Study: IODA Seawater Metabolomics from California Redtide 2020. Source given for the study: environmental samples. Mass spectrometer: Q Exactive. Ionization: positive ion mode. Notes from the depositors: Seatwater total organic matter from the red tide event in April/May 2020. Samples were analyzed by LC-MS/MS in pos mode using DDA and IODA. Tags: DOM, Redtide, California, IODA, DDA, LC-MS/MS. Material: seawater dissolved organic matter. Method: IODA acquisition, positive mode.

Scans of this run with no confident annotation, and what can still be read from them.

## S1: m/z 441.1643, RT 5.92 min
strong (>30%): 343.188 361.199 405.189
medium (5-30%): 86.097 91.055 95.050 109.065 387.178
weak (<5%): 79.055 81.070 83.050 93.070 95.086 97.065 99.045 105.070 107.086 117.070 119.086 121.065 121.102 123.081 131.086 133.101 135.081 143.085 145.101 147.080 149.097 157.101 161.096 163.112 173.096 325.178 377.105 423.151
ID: C20H31ClNaO7+; most likely C20H31ClO7 as [M+Na]+. No structure assigned.
Assigned peaks: m/z 405.189 C20H30NaO7+ | m/z 361.199 C19H30NaO5+ | m/z 343.188 C19H28NaO4+ | m/z 121.065 C8H9O+ | m/z 119.086 C9H11+ | m/z 109.065 C7H9O+ | m/z 107.086 C8H11+ | m/z 105.070 C8H9+ | m/z 95.050 C6H7O+ | m/z 93.070 C7H9+ | m/z 91.055 C7H7+ | m/z 81.070 C6H9+

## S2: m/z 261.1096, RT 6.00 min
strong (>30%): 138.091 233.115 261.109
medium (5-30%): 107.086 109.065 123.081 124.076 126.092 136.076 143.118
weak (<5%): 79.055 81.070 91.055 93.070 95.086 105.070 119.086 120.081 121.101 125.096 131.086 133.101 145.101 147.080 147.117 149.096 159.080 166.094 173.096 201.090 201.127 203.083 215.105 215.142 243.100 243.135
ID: Ion formula C13H18NaO4+; adduct and structure open. Another ion of the same compound would help confirm this.

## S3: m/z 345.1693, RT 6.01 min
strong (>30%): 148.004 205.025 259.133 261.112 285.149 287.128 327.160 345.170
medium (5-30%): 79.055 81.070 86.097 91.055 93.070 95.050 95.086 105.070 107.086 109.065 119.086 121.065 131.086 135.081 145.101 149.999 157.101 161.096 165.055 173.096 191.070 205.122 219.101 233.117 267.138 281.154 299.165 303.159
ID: Precursor loses H2O to 327.160, C2H2O to 303.159, C2H4O2 to 285.149, CH2O2 + H2O to 281.154. Small ions: 173.096 C12H13O+, 157.101 C12H13+, 121.065 C8H9O+, 119.086 C9H11+, 109.065 C7H9O+, 107.086 C8H11+, 105.070 C8H9+, 95.086 C7H11+, 95.050 C6H7O+, 93.070 C7H9+, 91.055 C7H7+, 86.097 C5H12N+, 81.070 C6H9+. Possible markers: 91.055 (benzyl or tropylium), 86.097 (leucine or isoleucine immonium). No formula scored well. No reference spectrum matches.

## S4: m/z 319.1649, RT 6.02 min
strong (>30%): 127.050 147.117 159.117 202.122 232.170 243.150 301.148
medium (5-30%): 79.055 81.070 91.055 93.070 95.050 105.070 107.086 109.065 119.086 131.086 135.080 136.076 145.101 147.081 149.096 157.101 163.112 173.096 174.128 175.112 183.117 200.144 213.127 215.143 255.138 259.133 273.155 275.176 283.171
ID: Ion formula probably C17H23N2O4+. This spectrum alone may not be enough to confirm it.
Assigned peaks: m/z 275.176 C16H23N2O2+ | m/z 259.133 C16H19O3+ | m/z 243.150 C15H19N2O+ | m/z 232.170 C15H22NO+ | m/z 215.143 C15H19O+ | m/z 213.127 C15H17O+ | m/z 202.122 C13H16NO+ | m/z 200.144 C14H18N+ | m/z 183.117 C14H15+ | m/z 175.112 C12H15O+ | m/z 174.128 C12H16N+ | m/z 173.096 C12H13O+ | m/z 163.112 C11H15O+ | m/z 159.117 C12H15+ | m/z 157.101 C12H13+ | m/z 149.096 C10H13O+ | m/z 147.117 C11H15+ | m/z 147.081 C10H11O+ | m/z 136.076 C8H10NO+ | m/z 127.050 C5H7N2O2+ | m/z 119.086 C9H11+ | m/z 109.065 C7H9O+ | m/z 107.086 C8H11+ | m/z 105.070 C8H9+ | m/z 95.050 C6H7O+ | m/z 93.070 C7H9+ | m/z 91.055 C7H7+ | m/z 81.070 C6H9+ | m/z 79.055 C6H7+

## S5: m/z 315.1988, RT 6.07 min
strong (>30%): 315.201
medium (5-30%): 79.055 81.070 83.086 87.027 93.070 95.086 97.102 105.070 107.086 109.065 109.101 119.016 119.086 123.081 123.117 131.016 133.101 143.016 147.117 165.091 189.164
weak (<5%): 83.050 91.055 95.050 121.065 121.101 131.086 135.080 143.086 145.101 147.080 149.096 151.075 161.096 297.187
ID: Tentative formulas, best first: C17H31O3S+, score 0.63. Assuming C17H31O3S+: fragments: 189.164 C14H21+, 165.091 C10H13O2+, 161.096 C11H13O+, 151.075 C9H11O2+, 149.096 C10H13O+, 147.117 C11H15+, 147.080 C10H11O+, 143.086 C11H11+, 143.016 C6H7O2S+, 131.016 C5H7O2S+, 123.117 C9H15+, 123.081 C8H11O+, 121.065 C8H9O+, 119.086 C9H11+, 119.016 C4H7O2S+, 109.101 C8H13+, 109.065 C7H9O+, 107.086 C8H11+, 105.070 C8H9+, 97.102 C7H13+, 95.086 C7H11+, 95.050 C6H7O+, 93.070 C7H9+, 91.055 C7H7+, 87.027 C4H7S+, 83.086 C6H11+, 83.050 C5H7O+, 81.070 C6H9+, 79.055 C6H7+. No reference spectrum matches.

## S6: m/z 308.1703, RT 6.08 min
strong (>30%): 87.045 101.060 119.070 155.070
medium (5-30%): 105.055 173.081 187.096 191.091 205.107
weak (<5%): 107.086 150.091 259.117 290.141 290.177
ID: Tentatively COC(=O)CC(C)OC(=O)CC(C)OC(=O)CC(C)O (C13H22O7, [M+NH4]+).
Assigned peaks: m/z 205.107 C9H17O5+ | m/z 191.091 C8H15O5+ | m/z 187.096 C9H15O4+ | m/z 173.081 C8H13O4+ | m/z 155.070 C8H11O3+ | m/z 119.070 C5H11O3+ | m/z 105.055 C4H9O3+ | m/z 101.060 C5H9O2+ | m/z 87.045 C4H7O2+
Candidates for C13H22O7 [M+NH4]+, with the chance of each: COC(=O)CC(C)OC(=O)CC(C)OC(=O)CC(C)O 0.51 | not listed 0.49

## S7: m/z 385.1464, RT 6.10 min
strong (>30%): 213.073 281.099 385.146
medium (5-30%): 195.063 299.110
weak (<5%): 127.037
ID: [M+Na]+ of C16H26O9, probably CC(O)CC(=O)OC(C)CC(=O)OC(C)CC(=O)OC(C)CC(=O)O. Likely class: Carboxylic acids and derivatives.
Assigned peaks: m/z 385.146 precursor | m/z 299.110 C12H20NaO7+ | m/z 281.099 C12H18NaO6+ | m/z 213.073 C8H14NaO5+ | m/z 195.063 C8H12NaO4+ | m/z 127.037 C4H8NaO3+
Candidates for C16H26O9 [M+Na]+, with the chance of each: CC(O)CC(=O)OC(C)CC(=O)OC(C)CC(=O)OC(C)CC(=O)O 0.78 | not listed 0.22

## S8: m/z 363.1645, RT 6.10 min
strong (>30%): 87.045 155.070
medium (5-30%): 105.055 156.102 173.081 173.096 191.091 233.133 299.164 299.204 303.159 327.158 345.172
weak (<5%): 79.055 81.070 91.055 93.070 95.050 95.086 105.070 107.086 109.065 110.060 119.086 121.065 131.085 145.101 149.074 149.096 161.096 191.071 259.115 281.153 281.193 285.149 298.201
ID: [M+H]+ of C16H26O9, probably CC(O)CC(=O)OC(C)CC(=O)OC(C)CC(=O)OC(C)CC(=O)O. Likely class: Carboxylic acids and derivatives.
Assigned peaks: m/z 191.091 C8H15O5+ | m/z 173.096 C12H13O+ | m/z 173.081 C8H13O4+ | m/z 155.070 C8H11O3+ | m/z 105.055 C4H9O3+ | m/z 87.045 C4H7O2+
Candidates for C16H26O9 [M+H]+, with the chance of each: CC(O)CC(=O)OC(C)CC(=O)OC(C)CC(=O)OC(C)CC(=O)O 0.71 | not listed 0.29

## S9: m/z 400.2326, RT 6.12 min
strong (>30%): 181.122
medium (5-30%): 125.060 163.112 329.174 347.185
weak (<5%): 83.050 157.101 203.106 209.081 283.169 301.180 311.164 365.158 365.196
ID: C20H34NO7+; most likely C20H30O7 as [M+NH4]+. No structure assigned. A better scan would help confirm this.
Assigned peaks: m/z 347.185 C20H27O5+ | m/z 329.174 C20H25O4+ | m/z 181.122 C11H17O2+ | m/z 163.112 C11H15O+ | m/z 125.060 C7H9O2+

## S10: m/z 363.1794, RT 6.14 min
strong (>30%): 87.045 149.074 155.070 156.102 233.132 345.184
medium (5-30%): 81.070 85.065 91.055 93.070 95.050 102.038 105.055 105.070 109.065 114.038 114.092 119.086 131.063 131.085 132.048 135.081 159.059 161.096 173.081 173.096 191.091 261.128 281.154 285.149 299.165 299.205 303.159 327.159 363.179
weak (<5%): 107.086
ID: C20H27O6+; most likely C20H26O6 as [M+H]+. No structure assigned.
Assigned peaks: m/z 363.179 precursor | m/z 327.159 C20H23O4+ | m/z 303.159 C18H23O4+ | m/z 299.165 C19H23O3+ | m/z 285.149 C18H21O3+ | m/z 281.154 C19H21O2+ | m/z 261.128 C19H17O+ | m/z 233.132 C18H17+ | m/z 191.091 C8H15O5+ | m/z 173.096 C12H13O+ | m/z 173.081 C8H13O4+ | m/z 161.096 C11H13O+ | m/z 155.070 C8H11O3+ | m/z 119.086 C9H11+ | m/z 109.065 C7H9O+ | m/z 107.086 C8H11+ | m/z 105.070 C8H9+ | m/z 105.055 C4H9O3+ | m/z 95.050 C6H7O+ | m/z 93.070 C7H9+ | m/z 91.055 C7H7+ | m/z 87.045 C4H7O2+ | m/z 85.065 C5H9O+ | m/z 81.070 C6H9+

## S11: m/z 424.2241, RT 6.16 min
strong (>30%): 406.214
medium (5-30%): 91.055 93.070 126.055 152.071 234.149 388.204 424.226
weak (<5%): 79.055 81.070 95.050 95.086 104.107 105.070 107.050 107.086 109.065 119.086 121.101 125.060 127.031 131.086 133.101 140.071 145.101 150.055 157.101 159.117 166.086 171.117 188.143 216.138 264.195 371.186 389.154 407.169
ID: C23H35ClNO4+; most likely C23H34ClNO4 as [M+H]+. No structure assigned.
Assigned peaks: m/z 424.226 precursor | m/z 406.214 C23H33ClNO3+ | m/z 388.204 C23H31ClNO2+ | m/z 234.149 C14H20NO2+ | m/z 216.138 C14H18NO+ | m/z 152.071 C8H10NO2+ | m/z 127.031 C7H8Cl+ | m/z 126.055 C6H8NO2+ | m/z 125.060 C7H9O2+ | m/z 95.086 C7H11+ | m/z 93.070 C7H9+ | m/z 91.055 C7H7+ | m/z 79.055 C6H7+

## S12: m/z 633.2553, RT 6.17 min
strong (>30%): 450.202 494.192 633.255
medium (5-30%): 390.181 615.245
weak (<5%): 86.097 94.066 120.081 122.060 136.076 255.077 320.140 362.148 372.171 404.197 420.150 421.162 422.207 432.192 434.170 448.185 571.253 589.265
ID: Ion formula probably C33H37N4O9+.
Assigned peaks: m/z 633.255 precursor | m/z 615.245 C33H35N4O8+ | m/z 494.192 C26H28N3O7+ | m/z 450.202 C25H28N3O5+ | m/z 434.170 C24H24N3O5+ | m/z 422.207 C24H28N3O4+ | m/z 390.181 C23H24N3O3+ | m/z 122.060 C7H8NO+ | m/z 86.097 C5H12N+

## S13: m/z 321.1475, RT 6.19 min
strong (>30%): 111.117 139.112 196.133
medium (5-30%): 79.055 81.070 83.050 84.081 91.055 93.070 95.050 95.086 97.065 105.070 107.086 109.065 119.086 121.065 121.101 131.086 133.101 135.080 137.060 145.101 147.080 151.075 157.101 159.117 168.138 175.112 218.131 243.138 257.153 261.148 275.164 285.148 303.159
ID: Ion formula probably C13H25N2O5S+.
Assigned peaks: m/z 196.133 C11H18NO2+ | m/z 175.112 C12H15O+ | m/z 168.138 C10H18NO+ | m/z 159.117 C12H15+ | m/z 157.101 C12H13+ | m/z 151.075 C9H11O2+ | m/z 147.080 C10H11O+ | m/z 139.112 C9H15O+ | m/z 137.060 C8H9O2+ | m/z 121.065 C8H9O+ | m/z 119.086 C9H11+ | m/z 111.117 C8H15+ | m/z 109.065 C7H9O+ | m/z 107.086 C8H11+ | m/z 105.070 C8H9+ | m/z 97.065 C6H9O+ | m/z 95.086 C7H11+ | m/z 95.050 C6H7O+ | m/z 93.070 C7H9+ | m/z 91.055 C7H7+ | m/z 84.081 C5H10N+ | m/z 83.050 C5H7O+ | m/z 81.070 C6H9+ | m/z 79.055 C6H7+
Candidates for C13H24N2O5S [M+H]+, with the chance of each: CCCCCCC=CC(=O)NCC(=O)NCCS(=O)(=O)O (in silico) 0.14 | not listed 0.86

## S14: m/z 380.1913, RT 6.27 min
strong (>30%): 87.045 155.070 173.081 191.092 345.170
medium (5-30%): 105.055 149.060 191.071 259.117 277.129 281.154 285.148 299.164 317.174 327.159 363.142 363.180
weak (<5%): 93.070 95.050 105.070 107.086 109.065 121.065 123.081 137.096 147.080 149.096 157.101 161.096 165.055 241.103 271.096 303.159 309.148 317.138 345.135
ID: Tentatively CC(O)CC(=O)OC(C)CC(=O)OC(C)CC(=O)OC(C)CC(=O)O (C16H26O9, [M+NH4]+). Likely class: Carboxylic acids and derivatives.
Assigned peaks: m/z 277.129 C12H21O7+ | m/z 259.117 C12H19O6+ | m/z 191.092 C8H15O5+ | m/z 191.071 C11H11O3+ | m/z 173.081 C8H13O4+ | m/z 161.096 C11H13O+ | m/z 155.070 C8H11O3+ | m/z 149.060 C9H9O2+ | m/z 137.096 C9H13O+ | m/z 105.055 C4H9O3+ | m/z 95.050 C6H7O+ | m/z 87.045 C4H7O2+
Candidates for C16H26O9 [M+NH4]+, with the chance of each: CC(O)CC(=O)OC(C)CC(=O)OC(C)CC(=O)OC(C)CC(=O)O 0.68 | not listed 0.32

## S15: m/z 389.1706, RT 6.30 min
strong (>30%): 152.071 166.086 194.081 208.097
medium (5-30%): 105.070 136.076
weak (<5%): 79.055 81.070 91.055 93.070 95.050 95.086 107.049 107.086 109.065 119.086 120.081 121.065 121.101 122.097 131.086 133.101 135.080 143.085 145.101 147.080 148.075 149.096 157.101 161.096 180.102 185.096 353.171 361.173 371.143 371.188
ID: C20H25N2O6+; most likely C20H24N2O6 as [M+H]+. No structure assigned.
Assigned peaks: m/z 208.097 C11H14NO3+ | m/z 194.081 C10H12NO3+ | m/z 166.086 C9H12NO2+ | m/z 152.071 C8H10NO2+ | m/z 148.075 C9H10NO+ | m/z 136.076 C8H10NO+ | m/z 105.070 C8H9+ | m/z 93.070 C7H9+ | m/z 81.070 C6H9+
Candidates for C20H24N2O6 [M+H]+, with the chance of each: COC(=O)CCc1c(Cc2[nH]c(C=O)c(C)c2CCC(=O)O)[nH]c(C=O)c1C 0.45 | not listed 0.55

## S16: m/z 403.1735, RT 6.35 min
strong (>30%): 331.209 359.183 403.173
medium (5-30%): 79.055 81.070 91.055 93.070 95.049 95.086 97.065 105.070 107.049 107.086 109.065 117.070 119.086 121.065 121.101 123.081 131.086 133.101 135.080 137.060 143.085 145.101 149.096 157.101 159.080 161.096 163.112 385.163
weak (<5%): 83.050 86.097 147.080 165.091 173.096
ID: C20H28NaO7+; most likely C20H28O7 as [M+Na]+. No structure assigned.
Assigned peaks: m/z 403.173 precursor | m/z 385.163 C20H26NaO6+ | m/z 359.183 C19H28NaO5+ | m/z 173.096 C12H13O+ | m/z 165.091 C10H13O2+ | m/z 163.112 C11H15O+ | m/z 161.096 C11H13O+ | m/z 159.080 C11H11O+ | m/z 157.101 C12H13+ | m/z 149.096 C10H13O+ | m/z 147.080 C10H11O+ | m/z 143.085 C11H11+ | m/z 137.060 C8H9O2+ | m/z 123.081 C8H11O+ | m/z 121.065 C8H9O+ | m/z 119.086 C9H11+ | m/z 117.070 C9H9+ | m/z 109.065 C7H9O+ | m/z 107.086 C8H11+ | m/z 107.049 C7H7O+ | m/z 105.070 C8H9+ | m/z 97.065 C6H9O+ | m/z 95.086 C7H11+ | m/z 95.049 C6H7O+ | m/z 93.070 C7H9+ | m/z 91.055 C7H7+ | m/z 83.050 C5H7O+ | m/z 81.070 C6H9+ | m/z 79.055 C6H7+
